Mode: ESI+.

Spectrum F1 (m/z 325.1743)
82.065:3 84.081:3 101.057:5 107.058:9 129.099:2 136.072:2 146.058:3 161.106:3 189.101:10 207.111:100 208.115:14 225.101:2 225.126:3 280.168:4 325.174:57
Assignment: Best ion formula, uncertain: C16H25N2O5+. A better scan would help confirm this. Elutes at 122 s.
Fragment ions: 325.174 C16H25N2O5+ precursor | 207.111 C11H15N2O2+ | 189.101 C11H13N2O+ | 107.058 C6H7N2+ | 101.057 C5H9O2+

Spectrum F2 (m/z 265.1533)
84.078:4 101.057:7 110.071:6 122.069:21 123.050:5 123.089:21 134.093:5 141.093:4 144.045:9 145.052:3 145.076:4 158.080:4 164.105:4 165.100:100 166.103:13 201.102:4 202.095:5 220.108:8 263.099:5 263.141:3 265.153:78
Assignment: Candidate ion formulas, none certain: C14H21N2O3+, score 0.30. Elutes at 48 s.

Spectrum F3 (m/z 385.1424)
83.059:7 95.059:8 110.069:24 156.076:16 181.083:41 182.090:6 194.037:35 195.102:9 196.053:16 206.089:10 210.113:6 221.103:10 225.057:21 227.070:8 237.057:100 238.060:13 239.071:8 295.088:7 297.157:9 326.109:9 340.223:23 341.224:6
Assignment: Best ion formula, uncertain: C17H25N2O6S+. Elutes at 117 s.
Fragment ions: 297.157 C15H25N2O2S+ | 239.071 C12H15O3S+ | 237.057 C12H13O3S+ | 225.057 C11H13O3S+ | 210.113 C8H20NO3S+ | 195.102 C8H19O3S+ | 181.083 C10H13O3+ | 95.059 C5H7N2+ | 83.059 C4H7N2+

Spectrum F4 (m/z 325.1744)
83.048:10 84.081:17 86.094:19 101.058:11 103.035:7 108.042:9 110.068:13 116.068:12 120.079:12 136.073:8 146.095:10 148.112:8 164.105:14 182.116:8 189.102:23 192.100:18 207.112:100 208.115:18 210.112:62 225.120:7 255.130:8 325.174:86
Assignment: Best ion formula, uncertain: C16H25N2O5+. A better scan would help confirm this. Elutes at 138 s.
Fragment ions: 325.174 C16H25N2O5+ precursor | 255.130 C12H19N2O4+ | 225.120 C11H17N2O3+ | 210.112 C11H16NO3+ | 207.112 C11H15N2O2+ | 192.100 C11H14NO2+ | 189.102 C11H13N2O+ | 182.116 C10H16NO2+ | 164.105 C10H14NO+ | 148.112 C10H14N+ | 146.095 C10H12N+ | 136.073 C8H10NO+ | 120.079 C8H10N+ | 116.068 C5H10NO2+ | 108.042 C6H6NO+ | 101.058 C5H9O2+ | 86.094 C5H12N+ | 84.081 C5H10N+ | 83.048 C5H7O+

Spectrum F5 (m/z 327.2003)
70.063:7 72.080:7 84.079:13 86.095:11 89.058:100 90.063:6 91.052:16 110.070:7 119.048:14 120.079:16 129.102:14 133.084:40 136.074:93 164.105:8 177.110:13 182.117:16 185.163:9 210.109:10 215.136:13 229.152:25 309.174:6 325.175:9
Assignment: Low-mass fragments fit 89.058 C4H9O2+, 86.095 C5H12N+, 84.079 C5H10N+, 72.080 C4H10N+, 70.063 C4H8N+. Candidate ion formulas, none certain: C15H27N4O4+, score 0.15. Elutes at 153 s.

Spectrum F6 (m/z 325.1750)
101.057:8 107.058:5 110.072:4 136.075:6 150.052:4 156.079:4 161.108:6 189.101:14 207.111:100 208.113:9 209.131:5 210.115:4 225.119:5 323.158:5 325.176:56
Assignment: Likely formula C16H24N2O5 ([M+H]+, ion C16H25N2O5+). A better scan would help confirm this. Elutes at 121 s.
Fragment ions: 325.176 C16H25N2O5+ precursor | 225.119 C11H17N2O3+ | 207.111 C11H15N2O2+ | 189.101 C11H13N2O+ | 156.079 C11H10N+ | 150.052 C8H8NO2+ | 136.075 C8H10NO+ | 107.058 C6H7N2+

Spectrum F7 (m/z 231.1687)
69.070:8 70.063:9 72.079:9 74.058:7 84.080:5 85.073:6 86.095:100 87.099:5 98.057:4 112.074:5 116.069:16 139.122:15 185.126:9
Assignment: Tentatively H-Ile-Val-OH, CCC(C)C(N)C(=O)NC(C(=O)O)C(C)C or a related isomer (C11H22N2O3, [M+H]+). Elutes at 45 s.
Fragment ions: 185.126 C9H17N2O2+ | 139.122 C8H15N2+ | 116.069 C5H10NO2+ | 112.074 C6H10NO+ | 86.095 C5H12N+ | 84.080 C5H10N+ | 74.058 C3H8NO+ | 72.079 C4H10N+ | 70.063 C4H8N+ | 69.070 C5H9+
Possible structures for C11H22N2O3 [M+H]+ (probability): H-Ile-Val-OH, CCC(C)C(N)C(=O)NC(C(=O)O)C(C)C (0.11) | Leucylvaline, CC(C)CC(N)C(=O)NC(C(=O)O)C(C)C (0.09) | something else (0.80)

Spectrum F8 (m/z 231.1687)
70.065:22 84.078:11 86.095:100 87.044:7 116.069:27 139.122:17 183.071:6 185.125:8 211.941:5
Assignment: Tentatively H-Ile-Val-OH, CCC(C)C(N)C(=O)NC(C(=O)O)C(C)C or a related isomer (C11H22N2O3, [M+H]+). Likely class: Carboxylic acids and derivatives. Elutes at 47 s.
Fragment ions: 185.125 C9H17N2O2+ | 139.122 C8H15N2+ | 116.069 C5H10NO2+ | 87.044 C4H7O2+ | 86.095 C5H12N+ | 70.065 C4H8N+
Possible structures for C11H22N2O3 [M+H]+ (probability): H-Ile-Val-OH, CCC(C)C(N)C(=O)NC(C(=O)O)C(C)C (0.11) | Leucylvaline, CC(C)CC(N)C(=O)NC(C(=O)O)C(C)C (0.09) | something else (0.80)

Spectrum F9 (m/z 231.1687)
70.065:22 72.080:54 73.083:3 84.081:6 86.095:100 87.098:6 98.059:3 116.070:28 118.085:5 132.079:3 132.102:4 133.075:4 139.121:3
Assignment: Tentatively H-Ile-Val-OH, CCC(C)C(N)C(=O)NC(C(=O)O)C(C)C or a related isomer (C11H22N2O3, [M+H]+). Likely class: Carboxylic acids and derivatives. Elutes at 54 s.
Fragment ions: 133.075 C8H9N2+ | 118.085 C5H12NO2+ | 116.070 C5H10NO2+ | 86.095 C5H12N+ | 84.081 C5H10N+ | 72.080 C4H10N+ | 70.065 C4H8N+
Possible structures for C11H22N2O3 [M+H]+ (probability): H-Ile-Val-OH, CCC(C)C(N)C(=O)NC(C(=O)O)C(C)C (0.11) | Leucylvaline, CC(C)CC(N)C(=O)NC(C(=O)O)C(C)C (0.09) | something else (0.80)

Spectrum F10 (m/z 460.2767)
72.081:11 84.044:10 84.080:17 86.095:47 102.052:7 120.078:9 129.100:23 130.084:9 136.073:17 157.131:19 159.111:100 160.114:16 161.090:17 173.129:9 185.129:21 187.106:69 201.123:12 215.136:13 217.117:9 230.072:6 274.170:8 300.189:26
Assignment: Likely formula C20H37N5O7 ([M+H]+, ion C20H38N5O7+). Likely class: Carboxylic acids and derivatives. Elutes at 147 s.
Fragment ions: 274.170 C12H24N3O4+ | 217.117 C9H17N2O4+ | 215.136 C10H19N2O3+ | 187.106 C8H15N2O3+ | 185.129 C14H17+ | 173.129 C13H17+ | 161.090 C6H13N2O3+ | 159.111 C7H15N2O2+ | 157.131 C8H17N2O+ | 136.073 C8H10NO+ | 130.084 C6H12NO2+ | 129.100 C6H13N2O+ | 120.078 C8H10N+ | 86.095 C5H12N+ | 84.080 C5H10N+ | 84.044 C4H6NO+ | 72.081 C4H10N+
Possible structures for C20H37N5O7 [M+H]+ (probability): CC(C)CC(NC(=O)C(NC(=O)C(N)CO)C(C)C)C(=O)NC(C)C(=O)NC(C)C(=O)O (in silico) (0.08) | CC(C)CC(NC(=O)C(C)NC(=O)C(NC(=O)C(N)CO)C(C)C)C(=O)NC(C)C(=O)O (in silico) (0.04) | something else (0.88)

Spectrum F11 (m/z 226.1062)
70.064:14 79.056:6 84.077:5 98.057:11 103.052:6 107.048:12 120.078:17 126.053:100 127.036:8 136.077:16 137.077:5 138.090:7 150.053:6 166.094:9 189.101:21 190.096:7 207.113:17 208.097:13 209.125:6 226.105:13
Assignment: Best ion formula, uncertain: C11H16NO4+. Elutes at 40 s.
Fragment ions: 226.105 C11H16NO4+ precursor | 208.097 C11H14NO3+ | 150.053 C8H8NO2+ | 138.090 C8H12NO+ | 127.036 C6H7O3+ | 126.053 C6H8NO2+ | 120.078 C8H10N+ | 107.048 C7H7O+ | 103.052 C8H7+ | 98.057 C5H8NO+ | 70.064 C4H8N+
Possible structures for C11H15NO4 [M+H]+ (probability): CC(C)(C)OC(=O)N1C(=O)C2CC1C1OC21 (0.13) | something else (0.87)

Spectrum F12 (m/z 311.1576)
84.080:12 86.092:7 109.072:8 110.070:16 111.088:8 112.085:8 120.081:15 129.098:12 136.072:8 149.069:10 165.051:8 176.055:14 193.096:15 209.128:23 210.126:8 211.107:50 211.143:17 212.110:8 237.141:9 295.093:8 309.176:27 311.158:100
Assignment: Low-mass fragments fit 84.080 C5H10N+. Elutes at 148 s.

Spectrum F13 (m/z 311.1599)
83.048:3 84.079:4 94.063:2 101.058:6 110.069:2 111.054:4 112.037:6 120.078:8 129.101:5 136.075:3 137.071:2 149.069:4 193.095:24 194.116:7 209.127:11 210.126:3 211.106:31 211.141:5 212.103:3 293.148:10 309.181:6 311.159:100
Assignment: Neutral losses: H2O to 293.148. Candidate ion formulas, none certain: C15H23N2O5+, score 0.71. Top candidate: [M+H]+ of C15H22N2O5. Under C15H23N2O5+: fragments: 293.148 C15H21N2O4+, 212.103 C14H14NO+, 211.141 C11H19N2O2+, 211.106 C10H15N2O3+, 209.127 C11H17N2O2+, 194.116 C11H16NO2+, 193.095 C10H13N2O2+, 149.069 C8H9N2O+, 137.071 C7H9N2O+, 136.075 C8H10NO+, 129.101 C6H13N2O+, 120.078 C8H10N+, 112.037 C5H6NO2+, 111.054 C5H7N2O+, 101.058 C5H9O2+, 94.063 C6H8N+, 84.079 C5H10N+, 83.048 C5H7O+. Elutes at 148 s.

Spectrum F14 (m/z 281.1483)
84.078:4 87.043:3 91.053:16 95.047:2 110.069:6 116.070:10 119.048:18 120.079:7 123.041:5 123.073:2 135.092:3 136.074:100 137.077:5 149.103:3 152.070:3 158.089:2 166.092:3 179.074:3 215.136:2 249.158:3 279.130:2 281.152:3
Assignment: Tentatively Tyrosyl-Valine, CC(C)C(NC(=O)C(N)Cc1ccc(O)cc1)C(=O)O or a related isomer (C14H20N2O4, [M+H]+). Elutes at 40 s.
Fragment ions: 136.074 C8H10NO+ | 123.041 C2H7N2O4+ | 120.079 C8H10N+ | 119.048 C8H7O+ | 116.070 C5H10NO2+ | 91.053 C7H7+
Possible structures for C14H20N2O4 [M+H]+ (probability): Tyrosyl-Valine, CC(C)C(NC(=O)C(N)Cc1ccc(O)cc1)C(=O)O (0.52) | Val-Tyr, CC(C)C(N)C(=O)NC(Cc1ccc(O)cc1)C(=O)O (0.04) | something else (0.44)

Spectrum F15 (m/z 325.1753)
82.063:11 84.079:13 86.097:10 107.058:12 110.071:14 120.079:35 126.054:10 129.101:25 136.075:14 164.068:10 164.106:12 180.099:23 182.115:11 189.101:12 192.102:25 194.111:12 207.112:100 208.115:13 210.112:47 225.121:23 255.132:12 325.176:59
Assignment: Best ion formula, uncertain: C16H25N2O5+. A better scan would help confirm this. Elutes at 139 s.
Fragment ions: 255.132 C12H19N2O4+ | 225.121 C11H17N2O3+ | 210.112 C11H16NO3+ | 207.112 C11H15N2O2+ | 192.102 C11H14NO2+ | 189.101 C11H13N2O+ | 182.115 C10H16NO2+ | 180.099 C10H14NO2+ | 164.106 C10H14NO+ | 164.068 C9H10NO2+ | 136.075 C8H10NO+ | 129.101 C6H13N2O+ | 126.054 C6H8NO2+ | 120.079 C8H10N+ | 107.058 C6H7N2+ | 86.097 C5H12N+ | 84.079 C5H10N+ | 82.063 C5H8N+

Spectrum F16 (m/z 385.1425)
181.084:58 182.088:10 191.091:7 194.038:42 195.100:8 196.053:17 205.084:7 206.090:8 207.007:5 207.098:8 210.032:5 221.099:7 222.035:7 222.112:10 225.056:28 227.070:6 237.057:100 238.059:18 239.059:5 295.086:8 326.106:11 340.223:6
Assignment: Best ion formula, uncertain: C17H25N2O6S+. Elutes at 124 s.
Fragment ions: 237.057 C12H13O3S+ | 225.056 C11H13O3S+ | 222.035 C14H8NS+ | 207.098 C12H15O3+ | 205.084 C12H13O3+ | 195.100 C11H15O3+ | 191.091 C8H15O5+ | 181.084 C10H13O3+

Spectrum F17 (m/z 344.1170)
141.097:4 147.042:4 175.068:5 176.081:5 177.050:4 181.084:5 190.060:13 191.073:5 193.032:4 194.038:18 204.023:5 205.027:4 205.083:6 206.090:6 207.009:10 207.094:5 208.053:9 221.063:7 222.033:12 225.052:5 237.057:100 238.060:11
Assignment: Reads as calcium adduct ion (CaC17H22NO4+). Elutes at 80 s.

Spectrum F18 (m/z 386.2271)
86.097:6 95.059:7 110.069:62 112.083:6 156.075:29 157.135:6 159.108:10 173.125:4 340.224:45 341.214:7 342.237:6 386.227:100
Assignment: Best ion formula, uncertain: C18H32N3O6+. Elutes at 107 s.
Fragment ions: 386.227 C18H32N3O6+ precursor | 342.237 C17H32N3O4+ | 173.125 C8H17N2O2+ | 156.075 C6H10N3O2+ | 110.069 C5H8N3+ | 95.059 C5H7N2+ | 86.097 C5H12N+

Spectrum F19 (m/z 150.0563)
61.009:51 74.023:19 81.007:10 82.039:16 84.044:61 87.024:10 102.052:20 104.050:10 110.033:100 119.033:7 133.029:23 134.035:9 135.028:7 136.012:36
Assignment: Best ion formula, uncertain: C5H12NO2S+. A better scan would help confirm this. Elutes at 20 s.
Fragment ions: 133.029 C5H9O2S+ | 102.052 C4H8NO2+ | 87.024 C4H7S+ | 84.044 C4H6NO+ | 74.023 C2H4NO2+ | 61.009 C2H5S+

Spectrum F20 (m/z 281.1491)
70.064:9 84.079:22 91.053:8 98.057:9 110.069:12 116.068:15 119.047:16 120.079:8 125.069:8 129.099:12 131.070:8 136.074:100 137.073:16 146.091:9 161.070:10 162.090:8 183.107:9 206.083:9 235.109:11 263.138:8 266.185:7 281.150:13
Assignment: Tentatively Tyrosyl-Valine, CC(C)C(NC(=O)C(N)Cc1ccc(O)cc1)C(=O)O or a related isomer (C14H20N2O4, [M+H]+). Likely class: Carboxylic acids and derivatives. Elutes at 46 s.
Fragment ions: 263.138 C14H19N2O3+ | 162.090 C10H12NO+ | 161.070 C9H9N2O+ | 136.074 C8H10NO+ | 131.070 C6H11O3+ | 129.099 C6H13N2O+ | 125.069 C6H9N2O+ | 120.079 C8H10N+ | 119.047 C8H7O+ | 116.068 C5H10NO2+ | 98.057 C5H8NO+ | 91.053 C7H7+ | 84.079 C5H10N+ | 70.064 C4H8N+
Possible structures for C14H20N2O4 [M+H]+ (probability): Tyrosyl-Valine, CC(C)C(NC(=O)C(N)Cc1ccc(O)cc1)C(=O)O (0.21) | CCCC(N)C(=O)NC(Cc1ccc(O)cc1)C(=O)O (0.03) | CCCC(NC(=O)C(N)Cc1ccc(O)cc1)C(=O)O (in silico) (0.03) | something else (0.73)

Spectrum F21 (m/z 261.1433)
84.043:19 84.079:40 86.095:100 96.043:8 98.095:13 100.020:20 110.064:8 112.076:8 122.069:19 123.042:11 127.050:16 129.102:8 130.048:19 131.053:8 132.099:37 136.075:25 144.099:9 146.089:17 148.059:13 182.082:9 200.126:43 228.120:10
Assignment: Likely formula C11H20N2O5 ([M+H]+, ion C11H21N2O5+). Elutes at 24 s.
Fragment ions: 200.126 C10H18NO3+ | 148.059 C5H10NO4+ | 144.099 C7H14NO2+ | 136.075 C8H10NO+ | 132.099 C6H14NO2+ | 130.048 C5H8NO3+ | 129.102 C6H13N2O+ | 127.050 C5H7N2O2+ | 123.042 C7H7O2+ | 112.076 C6H10NO+ | 98.095 C6H12N+ | 96.043 C5H6NO+ | 86.095 C5H12N+ | 84.079 C5H10N+ | 84.043 C4H6NO+

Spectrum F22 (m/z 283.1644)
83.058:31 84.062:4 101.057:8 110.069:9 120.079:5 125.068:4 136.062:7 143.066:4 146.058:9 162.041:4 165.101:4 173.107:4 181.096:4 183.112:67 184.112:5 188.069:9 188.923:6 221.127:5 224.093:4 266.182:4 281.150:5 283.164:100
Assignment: Best ion formula, uncertain: C14H23N2O4+. A better scan would help confirm this. Elutes at 61 s.
Fragment ions: 283.164 C14H23N2O4+ precursor | 221.127 C12H17N2O2+ | 188.069 C11H10NO2+ | 183.112 C9H15N2O2+ | 181.096 C9H13N2O2+ | 173.107 C11H13N2+ | 165.101 C9H13N2O+ | 146.058 C9H8NO+ | 125.068 C6H9N2O+ | 120.079 C8H10N+ | 83.058 C4H7N2+

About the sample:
Source: Homo sapiens
Mass spectrometer: maXis
Material: homogenized human fecal material
Method: positive polarity, maXis Q-TOF
Project: NIST Human Fecal Material Standards Positive Polarity Q-TOF
Keywords: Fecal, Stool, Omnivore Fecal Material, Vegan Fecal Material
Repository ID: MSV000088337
